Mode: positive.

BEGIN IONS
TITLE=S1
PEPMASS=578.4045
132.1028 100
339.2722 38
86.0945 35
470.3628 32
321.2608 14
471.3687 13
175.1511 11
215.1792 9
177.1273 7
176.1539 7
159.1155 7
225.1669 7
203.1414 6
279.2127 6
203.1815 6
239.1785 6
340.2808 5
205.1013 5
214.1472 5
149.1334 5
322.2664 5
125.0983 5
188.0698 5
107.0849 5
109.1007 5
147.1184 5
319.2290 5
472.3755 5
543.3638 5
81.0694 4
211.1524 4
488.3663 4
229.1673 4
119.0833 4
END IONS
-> Fragments with one fitting formula: 149.1334 C11H17+, 132.1028 C6H14NO2+. Formula: undetermined. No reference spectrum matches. tR 6.5 min.

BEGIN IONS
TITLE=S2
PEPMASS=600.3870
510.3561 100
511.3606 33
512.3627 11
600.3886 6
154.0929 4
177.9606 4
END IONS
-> Candidate ion formulas, none certain: C30H54N3O9+ 0.10. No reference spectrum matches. tR 6.5 min.

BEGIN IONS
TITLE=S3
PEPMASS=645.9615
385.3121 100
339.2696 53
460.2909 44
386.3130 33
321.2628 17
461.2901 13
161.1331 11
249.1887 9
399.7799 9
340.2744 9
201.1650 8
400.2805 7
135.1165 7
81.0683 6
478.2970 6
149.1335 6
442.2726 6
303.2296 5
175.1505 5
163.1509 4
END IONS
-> Fragments with one fitting formula: 161.1331 C12H17+, 149.1335 C11H17+. Formula: undetermined. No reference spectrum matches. tR 6.6 min.

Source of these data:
MS platform: maXis
Study design: Synthetic mixtures of conjugated bile acids were made by coupling bile acids with amino acids and analysed by LC-MS/MS to build reference spectra. These standards support reverse metabolomics searches of public data. There are no biological groups to compare.
Run type: standard
Method: maXis Q-ToF LC-MS/MS
Material: synthetic conjugated bile acid mixture (bile acids CA, CDCA, DCA, HDCA, UDCA, muricholic acids with amino acids)
Title: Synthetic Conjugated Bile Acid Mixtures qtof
Keywords: bile acids, synthesis, standards
